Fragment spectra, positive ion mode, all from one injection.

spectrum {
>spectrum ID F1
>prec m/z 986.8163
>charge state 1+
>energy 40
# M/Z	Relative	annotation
79.0550	29	C6H7+
81.0706	53	C6H9+
88.1125	100
91.0547	34	C7H7+
95.0860	33	C7H11+
105.0704	22	C8H9+
123.0806	26	C8H11O+
305.2457	67
641.5086	37
969.7445	33
}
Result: Best ion formula, uncertain: C64H108NO6+. Retention 15.2 min.

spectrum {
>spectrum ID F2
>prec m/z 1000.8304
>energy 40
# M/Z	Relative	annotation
74.0971	100
79.0547	6	C6H7+
81.0702	6	C6H9+
88.1127	26
91.0545	5	C7H7+
100.1126	8
102.1280	8
184.0730	4
235.8107	3
593.3940	3
}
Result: Best ion formula, uncertain: C65H110NO6+. A better scan would help confirm this. Retention 15.2 min.

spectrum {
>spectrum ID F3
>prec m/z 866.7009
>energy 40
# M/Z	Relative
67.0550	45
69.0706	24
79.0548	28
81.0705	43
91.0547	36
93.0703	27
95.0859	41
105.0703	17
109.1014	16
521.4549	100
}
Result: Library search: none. No confident formula. Low-mass fragments fit 109.1014 C8H13+, 105.0703 C8H9+, 95.0859 C7H11+, 93.0703 C7H9+, 91.0547 C7H7+, 81.0705 C6H9+, 79.0548 C6H7+, 69.0706 C5H9+, 67.0550 C5H7+. Often a marker: 91.0547 (benzyl or tropylium); isomers are possible. The spectrum may be mixed. Retention 15.2 min.

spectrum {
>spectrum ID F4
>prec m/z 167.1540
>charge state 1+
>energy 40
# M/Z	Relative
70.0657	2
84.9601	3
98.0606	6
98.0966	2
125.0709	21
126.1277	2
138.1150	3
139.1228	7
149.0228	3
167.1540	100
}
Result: Best ion formula, uncertain: C10H19N2+. Retention 15.2 min.

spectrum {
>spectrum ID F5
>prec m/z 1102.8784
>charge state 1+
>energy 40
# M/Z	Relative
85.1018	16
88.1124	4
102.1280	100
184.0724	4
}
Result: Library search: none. No confident formula. Low-mass fragments fit 102.1280 C6H16N+, 85.1018 C6H13+. Retention 15.2 min.

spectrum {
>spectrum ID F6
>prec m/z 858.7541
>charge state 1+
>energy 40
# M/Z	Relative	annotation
60.0816	100
86.0970	5
88.1126	4
184.0732	12	C9H12O4+•
}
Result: Best ion formula, uncertain: C54H100NO6+. This spectrum alone may not be enough to confirm it. Retention 15.2 min.

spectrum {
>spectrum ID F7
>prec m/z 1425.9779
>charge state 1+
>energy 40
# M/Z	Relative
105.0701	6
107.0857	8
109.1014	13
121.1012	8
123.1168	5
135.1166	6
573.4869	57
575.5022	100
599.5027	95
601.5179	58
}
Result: Composition C79H143O17P2+; not identified further. Some main peaks are unassigned, so the spectrum may be mixed. Retention 15.2 min.

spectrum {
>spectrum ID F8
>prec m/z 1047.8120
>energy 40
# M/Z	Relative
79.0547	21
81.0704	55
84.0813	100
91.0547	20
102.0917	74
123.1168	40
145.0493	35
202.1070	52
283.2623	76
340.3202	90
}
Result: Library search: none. No confident formula. Low-mass fragments fit 123.1168 C9H15+, 91.0547 C7H7+, 84.0813 C5H10N+, 81.0704 C6H9+, 79.0547 C6H7+. Often a marker: 91.0547 (benzyl or tropylium), 84.0813 (lysine or pipecolate immonium); isomers are possible. The spectrum may be mixed. Retention 15.1 min.

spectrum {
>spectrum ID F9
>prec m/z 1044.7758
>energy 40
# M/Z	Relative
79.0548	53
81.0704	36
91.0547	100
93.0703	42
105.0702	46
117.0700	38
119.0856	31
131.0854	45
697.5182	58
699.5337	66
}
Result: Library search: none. No confident formula. Low-mass fragments fit 131.0854 C10H11+, 119.0856 C9H11+, 117.0700 C9H9+, 105.0702 C8H9+, 93.0703 C7H9+, 91.0547 C7H7+, 81.0704 C6H9+, 79.0548 C6H7+. Often a marker: 91.0547 (benzyl or tropylium); isomers are possible. The spectrum may be mixed. Retention 15.1 min.

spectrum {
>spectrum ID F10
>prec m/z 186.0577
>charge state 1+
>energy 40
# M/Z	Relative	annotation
70.0658	1
72.0814	1
84.9600	3
93.0577	12	C6H7N+•
106.0654	30	C7H8N+ (CH4O2S lost)
115.9540	2
126.1276	1
168.0474	8	C8H10NOS+ (H2O lost)
186.0578	100	C8H12NO2S+ precursor
}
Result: Best ion formula, uncertain: C8H12NO2S+. This spectrum alone may not be enough to confirm it. Retention 15.2 min.

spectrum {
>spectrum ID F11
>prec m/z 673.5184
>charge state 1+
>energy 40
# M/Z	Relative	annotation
67.0550	67	C5H7+
79.0548	76	C6H7+
81.0705	55	C6H9+
91.0547	100	C7H7+
93.0703	70	C7H9+
95.0859	45	C7H11+
105.0700	40	C8H9+
117.0699	27	C9H9+
119.0854	30	C9H11+
673.5175	69	C45H69O4+ precursor
}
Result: Best ion formula, uncertain: C45H69O4+. Retention 15.2 min.

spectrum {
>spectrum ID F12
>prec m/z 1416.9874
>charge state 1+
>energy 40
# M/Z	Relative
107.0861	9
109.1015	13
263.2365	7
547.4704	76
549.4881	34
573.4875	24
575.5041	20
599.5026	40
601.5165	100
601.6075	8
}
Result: Best ion formula, uncertain: C77H144NO17P2+. Some main peaks are unassigned, so the spectrum may be mixed. Retention 15.2 min.

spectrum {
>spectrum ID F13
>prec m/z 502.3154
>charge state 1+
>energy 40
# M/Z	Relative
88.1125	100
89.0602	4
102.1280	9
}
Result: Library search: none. Formula candidates: C29H44NO6+ 0.70. Low-mass fragments fit 102.1280 C6H16N+, 88.1125 C5H14N+. Retention 15.2 min.

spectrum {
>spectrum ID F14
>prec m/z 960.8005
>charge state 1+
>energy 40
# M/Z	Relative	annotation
67.0549	27	C5H7+
74.0971	22	C4H12N+
79.0546	19	C6H7+
81.0707	28	C6H9+
88.1126	100	C5H14N+
91.0546	18	C7H7+
93.0704	16	C7H9+
95.0858	19	C7H11+
277.2171	24	C18H29O2+
943.7385	18
}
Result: Best ion formula, uncertain: C60H107NNaO6+. Another ion of the same compound would help confirm this. Retention 15.2 min.

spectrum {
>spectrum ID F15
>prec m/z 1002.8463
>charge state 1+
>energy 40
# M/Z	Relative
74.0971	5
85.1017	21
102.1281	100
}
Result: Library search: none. No confident formula. Low-mass fragments fit 102.1281 C6H16N+, 85.1017 C6H13+. Retention 15.2 min.

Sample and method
Species: Mus musculus
Mass spectrometer: Thermo Q Exactive Plus Orbitrap
Sample metadata: treatment: sham surgery (control); time: 3 days post-surgery; method: positive ion mode, reversed phase C18; material: heart; genotype: Fgf21 floxed control (wild type); chromatography: Reversed phase; ACQUITY UPLC CSH C18 (100 x 2.1mm,1.7um)
Study: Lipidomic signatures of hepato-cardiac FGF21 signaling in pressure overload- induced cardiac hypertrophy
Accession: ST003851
